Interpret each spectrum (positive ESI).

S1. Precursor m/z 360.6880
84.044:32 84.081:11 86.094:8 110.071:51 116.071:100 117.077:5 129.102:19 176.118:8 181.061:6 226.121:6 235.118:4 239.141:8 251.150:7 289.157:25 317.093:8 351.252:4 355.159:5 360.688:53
Low-mass fragments fit 116.071 C5H10NO2+, 84.081 C5H10N+. RT 1.5 min.

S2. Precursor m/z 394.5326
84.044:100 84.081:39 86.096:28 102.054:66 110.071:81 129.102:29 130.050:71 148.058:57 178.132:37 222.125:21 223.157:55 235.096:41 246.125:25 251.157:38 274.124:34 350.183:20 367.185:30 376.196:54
Low-mass fragments fit 102.054 C4H8NO2+, 86.096 C5H12N+, 84.081 C5H10N+. RT 1.5 min.

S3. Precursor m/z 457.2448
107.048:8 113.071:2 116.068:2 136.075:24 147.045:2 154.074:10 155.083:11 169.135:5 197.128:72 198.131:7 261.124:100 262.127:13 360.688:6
Tentatively Mabetailiamide, CC(C)C1NC(=O)C2CCCN2C(=O)C(Cc2ccc(O)cc2)NC(=O)C2CCCN2C1=O or a related isomer (C24H32N4O5, [M+H]+). Class: Carboxylic acids and derivatives. RT 1.6 min.
Possible structures for C24H32N4O5 [M+H]+ (probability): Mabetailiamide, CC(C)C1NC(=O)C2CCCN2C(=O)C(Cc2ccc(O)cc2)NC(=O)C2CCCN2C1=O, p=0.59; none of these, p=0.41

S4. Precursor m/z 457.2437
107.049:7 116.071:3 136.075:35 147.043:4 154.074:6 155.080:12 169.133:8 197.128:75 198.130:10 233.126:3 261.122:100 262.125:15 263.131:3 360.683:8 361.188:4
Tentatively Mabetailiamide, CC(C)C1NC(=O)C2CCCN2C(=O)C(Cc2ccc(O)cc2)NC(=O)C2CCCN2C1=O or a related isomer (C24H32N4O5, [M+H]+). Class: Carboxylic acids and derivatives. RT 1.6 min.
Possible structures for C24H32N4O5 [M+H]+ (probability): Mabetailiamide, CC(C)C1NC(=O)C2CCCN2C(=O)C(Cc2ccc(O)cc2)NC(=O)C2CCCN2C1=O, p=0.59; none of these, p=0.41

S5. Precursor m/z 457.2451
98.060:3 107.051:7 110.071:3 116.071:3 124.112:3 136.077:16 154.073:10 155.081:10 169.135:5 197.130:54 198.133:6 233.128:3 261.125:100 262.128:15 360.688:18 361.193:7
Tentatively Mabetailiamide, CC(C)C1NC(=O)C2CCCN2C(=O)C(Cc2ccc(O)cc2)NC(=O)C2CCCN2C1=O or a related isomer (C24H32N4O5, [M+H]+). Class: Carboxylic acids and derivatives. RT 1.6 min.
Possible structures for C24H32N4O5 [M+H]+ (probability): Mabetailiamide, CC(C)C1NC(=O)C2CCCN2C(=O)C(Cc2ccc(O)cc2)NC(=O)C2CCCN2C1=O, p=0.58; none of these, p=0.42

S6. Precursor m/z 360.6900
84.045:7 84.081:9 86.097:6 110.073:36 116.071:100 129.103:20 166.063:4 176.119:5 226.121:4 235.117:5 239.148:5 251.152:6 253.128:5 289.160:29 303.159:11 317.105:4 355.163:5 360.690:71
Low-mass fragments fit 116.071 C5H10NO2+, 84.081 C5H10N+, 84.045 C4H6NO+. RT 1.7 min.

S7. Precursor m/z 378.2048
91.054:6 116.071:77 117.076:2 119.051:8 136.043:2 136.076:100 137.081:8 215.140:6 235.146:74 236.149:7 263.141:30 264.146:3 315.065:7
Tentatively Tyr-Val-Pro, CC(C)C(NC(=O)C(N)Cc1ccc(O)cc1)C(=O)N1CCCC1C(=O)O or a related isomer (C19H27N3O5, [M+H]+). Class: Carboxylic acids and derivatives. RT 1.7 min.
Possible structures for C19H27N3O5 [M+H]+ (probability): Val-Tyr-Pro, CC(C)C(N)C(=O)NC(Cc1ccc(O)cc1)C(=O)N1CCCC1C(=O)O, p=0.27; Tyr-Val-Pro, CC(C)C(NC(=O)C(N)Cc1ccc(O)cc1)C(=O)N1CCCC1C(=O)O, p=0.20; none of these, p=0.53

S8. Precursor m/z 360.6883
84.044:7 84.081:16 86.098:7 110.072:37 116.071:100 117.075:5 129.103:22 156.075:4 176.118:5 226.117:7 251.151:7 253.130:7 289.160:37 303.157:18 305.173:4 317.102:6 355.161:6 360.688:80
Low-mass fragments fit 116.071 C5H10NO2+, 86.098 C5H12N+, 84.081 C5H10N+. RT 1.7 min.

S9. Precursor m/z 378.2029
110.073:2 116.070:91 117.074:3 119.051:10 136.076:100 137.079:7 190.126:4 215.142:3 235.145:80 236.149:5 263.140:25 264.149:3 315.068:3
Tentatively Tyr-Val-Pro, CC(C)C(NC(=O)C(N)Cc1ccc(O)cc1)C(=O)N1CCCC1C(=O)O or a related isomer (C19H27N3O5, [M+H]+). Class: Carboxylic acids and derivatives. RT 1.7 min.
Possible structures for C19H27N3O5 [M+H]+ (probability): Val-Tyr-Pro, CC(C)C(N)C(=O)NC(Cc1ccc(O)cc1)C(=O)N1CCCC1C(=O)O, p=0.27; Tyr-Val-Pro, CC(C)C(NC(=O)C(N)Cc1ccc(O)cc1)C(=O)N1CCCC1C(=O)O, p=0.20; none of these, p=0.53

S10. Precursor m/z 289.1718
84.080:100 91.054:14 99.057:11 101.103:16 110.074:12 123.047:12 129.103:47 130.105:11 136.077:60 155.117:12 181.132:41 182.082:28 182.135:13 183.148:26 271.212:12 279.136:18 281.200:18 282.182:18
Low-mass fragments fit 84.080 C5H10N+. RT 1.7 min.

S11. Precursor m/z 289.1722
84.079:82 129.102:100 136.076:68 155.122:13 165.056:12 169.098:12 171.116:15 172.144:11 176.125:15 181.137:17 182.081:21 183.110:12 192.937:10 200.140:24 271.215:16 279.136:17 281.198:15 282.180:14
Low-mass fragments fit 84.079 C5H10N+. RT 1.7 min.

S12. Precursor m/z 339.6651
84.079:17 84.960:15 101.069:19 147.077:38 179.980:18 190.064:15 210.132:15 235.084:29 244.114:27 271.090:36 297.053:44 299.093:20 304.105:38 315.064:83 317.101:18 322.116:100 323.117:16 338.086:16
Low-mass fragments fit 101.069 C4H9N2O+, 84.079 C5H10N+. RT 1.7 min.

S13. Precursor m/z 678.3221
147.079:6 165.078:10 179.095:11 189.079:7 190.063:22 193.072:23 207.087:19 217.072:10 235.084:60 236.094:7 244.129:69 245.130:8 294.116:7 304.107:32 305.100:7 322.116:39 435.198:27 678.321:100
Tentative composition C29H44N9O10+. RT 1.7 min.

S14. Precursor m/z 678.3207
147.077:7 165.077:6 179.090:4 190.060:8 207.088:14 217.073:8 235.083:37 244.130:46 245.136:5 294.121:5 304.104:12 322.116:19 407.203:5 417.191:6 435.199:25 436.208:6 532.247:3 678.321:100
Tentative composition C29H44N9O10+. RT 1.7 min.

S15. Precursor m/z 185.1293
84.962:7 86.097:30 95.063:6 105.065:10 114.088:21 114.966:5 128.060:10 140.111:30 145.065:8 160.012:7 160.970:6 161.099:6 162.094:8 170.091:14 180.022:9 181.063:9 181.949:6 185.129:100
Ion formula C9H17N2O2+; adduct and structure open. A better scan would help confirm this. RT 1.7 min.

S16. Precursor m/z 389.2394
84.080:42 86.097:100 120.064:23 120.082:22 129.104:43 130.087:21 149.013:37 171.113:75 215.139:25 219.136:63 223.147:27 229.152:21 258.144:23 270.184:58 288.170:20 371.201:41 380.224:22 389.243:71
Low-mass fragments fit 120.064 C4H10NO3+, 86.097 C5H12N+, 84.080 C5H10N+. RT 1.7 min.

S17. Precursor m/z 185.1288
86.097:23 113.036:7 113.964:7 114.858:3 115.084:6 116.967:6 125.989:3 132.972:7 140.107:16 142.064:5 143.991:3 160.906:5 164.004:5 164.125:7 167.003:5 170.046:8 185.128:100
Losses from the precursor: CH3NO to 140.107. Likely formula C9H16N2O2 ([M+H]+, ion C9H17N2O2+). RT 1.8 min.

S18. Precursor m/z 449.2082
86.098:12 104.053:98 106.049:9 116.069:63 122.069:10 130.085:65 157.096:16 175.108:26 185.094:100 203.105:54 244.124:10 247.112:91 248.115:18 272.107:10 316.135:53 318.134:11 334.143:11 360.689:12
Likely CSCCC(NC(=O)C(NC(=O)C(N)C(C)O)C(C)O)C(=O)N1CCCC1C(=O)O or a close isomer (C18H32N4O7S, [M+H]+). Class: Carboxylic acids and derivatives. RT 1.8 min.
Possible structures for C18H32N4O7S [M+H]+ (probability): CSCCC(NC(=O)C(NC(=O)C(N)C(C)O)C(C)O)C(=O)N1CCCC1C(=O)O, p=0.76; none of these, p=0.24

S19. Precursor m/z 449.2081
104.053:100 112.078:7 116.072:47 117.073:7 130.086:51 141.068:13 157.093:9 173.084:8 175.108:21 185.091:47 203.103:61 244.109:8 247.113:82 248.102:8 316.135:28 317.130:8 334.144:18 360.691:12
Likely CSCCC(NC(=O)C(NC(=O)C(N)C(C)O)C(C)O)C(=O)N1CCCC1C(=O)O or a close isomer (C18H32N4O7S, [M+H]+). Class: Carboxylic acids and derivatives. RT 1.8 min.
Possible structures for C18H32N4O7S [M+H]+ (probability): CSCCC(NC(=O)C(NC(=O)C(N)C(C)O)C(C)O)C(=O)N1CCCC1C(=O)O, p=0.76; none of these, p=0.24

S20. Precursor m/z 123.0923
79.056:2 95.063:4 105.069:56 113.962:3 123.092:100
Tentative composition C7H11N2+. RT 1.8 min.

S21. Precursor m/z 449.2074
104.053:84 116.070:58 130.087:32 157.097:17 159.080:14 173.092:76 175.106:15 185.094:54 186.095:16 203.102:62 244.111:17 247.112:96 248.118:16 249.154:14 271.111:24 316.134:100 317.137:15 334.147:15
Likely formula C18H32N4O7S ([M+H]+, ion C18H33N4O7S+). RT 1.8 min.
Possible structures for C18H32N4O7S [M+H]+ (probability): CSCCC(NC(=O)C(NC(=O)C(N)C(C)O)C(C)O)C(=O)N1CCCC1C(=O)O, p=0.37; none of these, p=0.63

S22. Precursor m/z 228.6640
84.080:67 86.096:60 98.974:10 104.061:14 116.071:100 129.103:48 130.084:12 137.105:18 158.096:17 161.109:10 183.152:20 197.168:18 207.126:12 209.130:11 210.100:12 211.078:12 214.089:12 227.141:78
Unassigned. RT 1.8 min.

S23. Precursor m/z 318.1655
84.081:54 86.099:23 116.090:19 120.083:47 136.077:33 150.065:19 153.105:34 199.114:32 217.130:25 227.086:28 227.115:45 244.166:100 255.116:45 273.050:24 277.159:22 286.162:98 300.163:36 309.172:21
Losses from the precursor: C2H2O3 to 244.166. Tentative composition C13H24N3O6+. The call may need more than this one scan. Much of the strong signal is not assigned to this ion. RT 1.8 min.

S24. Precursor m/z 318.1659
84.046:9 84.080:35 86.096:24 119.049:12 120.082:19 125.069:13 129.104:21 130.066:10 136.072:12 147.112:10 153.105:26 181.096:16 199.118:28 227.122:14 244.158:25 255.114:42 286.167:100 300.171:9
Tentative composition C13H24N3O6+. Possibly formed in the source. Much of the strong signal is not assigned to this ion. RT 1.9 min.

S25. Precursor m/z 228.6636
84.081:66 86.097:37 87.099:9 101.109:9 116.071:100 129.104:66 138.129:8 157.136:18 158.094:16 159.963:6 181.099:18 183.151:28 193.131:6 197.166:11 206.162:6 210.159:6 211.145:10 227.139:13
Unassigned. RT 1.9 min.

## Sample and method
Study organism: Escherichia coli
Acquired on: maXis 4G
Preparation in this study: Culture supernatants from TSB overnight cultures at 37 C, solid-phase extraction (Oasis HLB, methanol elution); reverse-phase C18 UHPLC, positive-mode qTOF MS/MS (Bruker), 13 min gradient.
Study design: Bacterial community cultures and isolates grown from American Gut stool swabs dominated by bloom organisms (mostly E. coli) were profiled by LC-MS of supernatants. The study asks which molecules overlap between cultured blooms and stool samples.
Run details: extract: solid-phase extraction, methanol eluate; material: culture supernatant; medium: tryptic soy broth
Title: AMG Bloom Attack
Tags: bacteria, cultures, bloom
